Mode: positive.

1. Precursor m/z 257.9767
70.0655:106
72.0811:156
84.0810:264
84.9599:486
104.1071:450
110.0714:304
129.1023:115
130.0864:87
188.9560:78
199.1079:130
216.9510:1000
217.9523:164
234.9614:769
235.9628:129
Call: Reads as inorganic or metal-containing ion. A better scan would help confirm this. Estimated probability 0.78. tR 15 s.

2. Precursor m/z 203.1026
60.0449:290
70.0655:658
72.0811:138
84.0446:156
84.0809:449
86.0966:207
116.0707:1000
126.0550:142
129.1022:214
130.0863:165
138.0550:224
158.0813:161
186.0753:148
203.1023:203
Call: Tentatively Ser-Pro, NC(CO)C(=O)N1CCCC1C(=O)O or a related isomer (C8H14N2O4, [M+H]+). Likely class: Carboxylic acids and derivatives. Estimated probability 0.65. tR 19 s.
Peak assignments: 60.0449: C2H6NO+; 70.0655: C4H8N+; 72.0811: C4H10N+; 84.0446: C4H6NO+; 84.0809: C5H10N+; 86.0966: C5H12N+; 116.0707: C5H10NO2+; 126.0550: C6H8NO2+; 129.1022: C6H13N2O+; 138.0550: C7H8NO2+; 158.0813: C7H12NO3+; 186.0753: C8H12NO4+; 203.1023: C8H15N2O4+ precursor
Chance of each structure for C8H14N2O4 [M+H]+: Ser-Pro, NC(CO)C(=O)N1CCCC1C(=O)O (65%); something else (35%)

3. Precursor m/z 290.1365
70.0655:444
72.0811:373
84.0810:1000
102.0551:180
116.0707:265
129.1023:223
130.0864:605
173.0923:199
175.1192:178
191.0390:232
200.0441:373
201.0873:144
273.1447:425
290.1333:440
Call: Ion formula probably C11H20N3O6+. A better scan would help confirm this. Estimated probability 0.68. tR 19 s.
Peak assignments: 70.0655: C4H8N+; 72.0811: C4H10N+; 84.0810: C5H10N+; 102.0551: C4H8NO2+; 116.0707: C5H10NO2+; 129.1023: C6H13N2O+; 173.0923: C7H13N2O3+; 201.0873: C8H13N2O4+; 290.1333: C11H20N3O6+ precursor

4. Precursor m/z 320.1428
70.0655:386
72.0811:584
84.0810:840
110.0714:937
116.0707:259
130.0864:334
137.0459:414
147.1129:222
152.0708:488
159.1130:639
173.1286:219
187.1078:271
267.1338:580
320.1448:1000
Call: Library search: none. Tentative formulas, best first: C16H22N3O2S+ (73% of fragment height). Fragments with one fitting formula: 159.1130 C7H15N2O2+, 152.0708 C8H10NO2+, 147.1129 C6H15N2O2+, 116.0707 C5H10NO2+, 84.0810 C5H10N+, 72.0811 C4H10N+, 70.0655 C4H8N+. Commonly read as 84.0810 (lysine or pipecolate immonium), 70.0655 (proline immonium), though other structures fit. tR 21 s.

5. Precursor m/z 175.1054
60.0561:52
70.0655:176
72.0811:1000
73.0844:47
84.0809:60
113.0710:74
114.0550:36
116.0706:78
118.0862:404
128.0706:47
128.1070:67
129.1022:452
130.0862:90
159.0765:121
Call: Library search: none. No confident formula. tR 22 s.

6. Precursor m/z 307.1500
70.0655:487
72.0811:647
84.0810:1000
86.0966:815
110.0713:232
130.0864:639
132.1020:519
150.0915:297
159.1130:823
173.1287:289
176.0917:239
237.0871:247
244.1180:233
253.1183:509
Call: Likely formula C12H22N2O7 ([M+H]+, ion C12H23N2O7+). A better scan would help confirm this. Estimated probability 0.88. tR 22 s.
Peak assignments: 70.0655: C4H8N+; 72.0811: C4H10N+; 84.0810: C5H10N+; 86.0966: C5H12N+; 132.1020: C6H14NO2+; 150.0915: C9H12NO+; 159.1130: C7H15N2O2+; 173.1287: C8H17N2O2+; 176.0917: C7H14NO4+; 237.0871: C11H13N2O4+; 244.1180: C11H18NO5+; 253.1183: C12H17N2O4+

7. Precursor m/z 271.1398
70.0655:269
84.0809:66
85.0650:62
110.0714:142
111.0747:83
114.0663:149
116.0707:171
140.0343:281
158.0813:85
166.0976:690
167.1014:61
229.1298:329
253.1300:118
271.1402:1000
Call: [M+H]+ of C11H18N4O4; best candidate, uncertain: CC(=O)NC(CCCNc1nc(O)c(C)[nH]1)C(=O)O. Estimated probability 0.66. tR 23 s.
Peak assignments: 70.0655: C4H8N+; 84.0809: C5H10N+; 85.0650: C5H9O+; 110.0714: C5H8N3+; 114.0663: C4H8N3O+; 116.0707: C5H10NO2+; 140.0343: C6H6NO3+; 158.0813: C7H12NO3+; 166.0976: C8H12N3O+; 229.1298: C9H17N4O3+; 253.1300: C11H17N4O3+; 271.1402: C11H19N4O4+ precursor
Chance of each structure for C11H18N4O4 [M+H]+: CC(=O)NC(CCCNc1nc(O)c(C)[nH]1)C(=O)O (66%); something else (34%)

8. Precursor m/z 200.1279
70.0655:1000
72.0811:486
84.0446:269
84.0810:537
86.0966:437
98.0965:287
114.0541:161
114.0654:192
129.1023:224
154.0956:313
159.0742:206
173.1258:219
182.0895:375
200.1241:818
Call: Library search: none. Tentative formulas, best first: C10H18NO3+ (56% of fragment height). Top candidate: [M+H]+ of C10H17NO3. If C10H18NO3+: peaks explained: 114.0541 C5H8NO2+, 98.0965 C6H12N+, 86.0966 C5H12N+, 84.0810 C5H10N+, 84.0446 C4H6NO+, 72.0811 C4H10N+, 70.0655 C4H8N+. tR 24 s.

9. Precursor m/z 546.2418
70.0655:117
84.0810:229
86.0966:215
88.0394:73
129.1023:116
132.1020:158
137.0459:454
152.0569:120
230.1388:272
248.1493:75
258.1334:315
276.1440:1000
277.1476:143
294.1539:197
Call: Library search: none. No confident formula. Fragments with one fitting formula: 88.0394 C3H6NO2+, 86.0966 C5H12N+, 84.0810 C5H10N+, 70.0655 C4H8N+. Commonly read as 86.0966 (leucine or isoleucine immonium), 84.0810 (lysine or pipecolate immonium), though other structures fit. tR 26 s.

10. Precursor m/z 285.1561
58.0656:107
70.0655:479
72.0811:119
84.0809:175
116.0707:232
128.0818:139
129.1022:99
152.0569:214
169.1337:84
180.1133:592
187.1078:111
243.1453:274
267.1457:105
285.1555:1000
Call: Likely formula C12H20N4O4 ([M+H]+, ion C12H21N4O4+). Likely class: Carboxylic acids and derivatives. Estimated probability 0.77. tR 28 s.
Peak assignments: 58.0656: C3H8N+; 70.0655: C4H8N+; 72.0811: C4H10N+; 84.0809: C5H10N+; 116.0707: C5H10NO2+; 128.0818: C5H10N3O+; 129.1022: C6H13N2O+; 169.1337: C9H17N2O+; 180.1133: C9H14N3O+; 187.1078: C8H15N2O3+; 243.1453: C10H19N4O3+; 267.1457: C12H19N4O3+; 285.1555: C12H21N4O4+ precursor
Chance of each structure for C12H20N4O4 [M+H]+: CC(=O)NC(CCCN=C1NC(=O)C(C)N1C)C(=O)O (in silico) (13%); something else (87%)

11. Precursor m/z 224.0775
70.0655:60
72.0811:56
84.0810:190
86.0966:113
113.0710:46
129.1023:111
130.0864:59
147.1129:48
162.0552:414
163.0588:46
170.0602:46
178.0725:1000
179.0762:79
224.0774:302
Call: Ion formula probably C8H10N5O3+. The call may need more than this one scan. Estimated probability 0.64. tR 30 s.
Peak assignments: 70.0655: C4H8N+; 84.0810: C5H10N+; 113.0710: C5H9N2O+; 178.0725: C7H8N5O+; 224.0774: C8H10N5O3+ precursor
Chance of each structure for C8H9N5O3 [M+H]+: 2-[(6-oxo-1,7-dihydropurin-2-yl)amino]propanoic acid, CC(Nc1nc2nc[nH]c2c(=O)[nH]1)C(=O)O (14%); something else (86%)

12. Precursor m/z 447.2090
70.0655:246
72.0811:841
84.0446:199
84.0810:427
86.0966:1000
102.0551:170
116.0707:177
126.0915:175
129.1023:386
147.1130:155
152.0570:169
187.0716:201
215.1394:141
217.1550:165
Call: Likely formula C18H30N4O9 ([M+H]+, ion C18H31N4O9+). Estimated probability 0.89. tR 30 s.
Peak assignments: 70.0655: C4H8N+; 72.0811: C4H10N+; 84.0446: C4H6NO+; 84.0810: C5H10N+; 86.0966: C5H12N+; 102.0551: C4H8NO2+; 116.0707: C5H10NO2+; 126.0915: C7H12NO+; 129.1023: C6H13N2O+; 147.1130: C6H15N2O2+; 187.0716: C7H11N2O4+; 215.1394: C10H19N2O3+; 217.1550: C10H21N2O3+

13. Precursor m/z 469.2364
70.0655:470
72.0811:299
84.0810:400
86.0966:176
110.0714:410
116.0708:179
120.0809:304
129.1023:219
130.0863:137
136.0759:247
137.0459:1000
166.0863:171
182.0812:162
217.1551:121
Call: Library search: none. No confident formula. Fragments with one fitting formula: 136.0759 C8H10NO+, 116.0708 C5H10NO2+, 86.0966 C5H12N+, 84.0810 C5H10N+, 72.0811 C4H10N+, 70.0655 C4H8N+. Commonly read as 136.0759 (tyrosine immonium), 86.0966 (leucine or isoleucine immonium), 84.0810 (lysine or pipecolate immonium), though other structures fit. tR 30 s.

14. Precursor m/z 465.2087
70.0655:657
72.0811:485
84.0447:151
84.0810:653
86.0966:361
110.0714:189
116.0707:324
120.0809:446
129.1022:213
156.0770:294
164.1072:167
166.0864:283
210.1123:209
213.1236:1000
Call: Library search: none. No confident formula. Fragments with one fitting formula: 116.0707 C5H10NO2+, 86.0966 C5H12N+, 84.0810 C5H10N+, 84.0447 C4H6NO+, 72.0811 C4H10N+, 70.0655 C4H8N+. Commonly read as 86.0966 (leucine or isoleucine immonium), 84.0810 (lysine or pipecolate immonium), 84.0447 (glutamate or glutamine fragment), though other structures fit. tR 32 s.

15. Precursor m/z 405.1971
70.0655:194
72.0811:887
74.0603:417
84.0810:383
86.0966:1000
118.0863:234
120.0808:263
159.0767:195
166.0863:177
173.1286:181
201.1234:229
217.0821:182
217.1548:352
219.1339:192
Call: Likely formula C16H28N4O8 ([M+H]+, ion C16H29N4O8+). Likely class: Polypeptides. Estimated probability 0.90. tR 32 s.
Peak assignments: 70.0655: C4H8N+; 72.0811: C4H10N+; 74.0603: C3H8NO+; 84.0810: C5H10N+; 86.0966: C5H12N+; 118.0863: C5H12NO2+; 159.0767: C6H11N2O3+; 166.0863: C9H12NO2+; 173.1286: C8H17N2O2+; 201.1234: C9H17N2O3+; 217.0821: C8H13N2O5+; 217.1548: C10H21N2O3+; 219.1339: C9H19N2O4+

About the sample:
Source: Mus musculus
Acquired on: Q Exactive
Material: feces
Method: C18 UHPLC, Q Exactive, positive mode
Strain: C57BL/6N
Title: Mouse Sleep Disruption Study and Intervation
Accession: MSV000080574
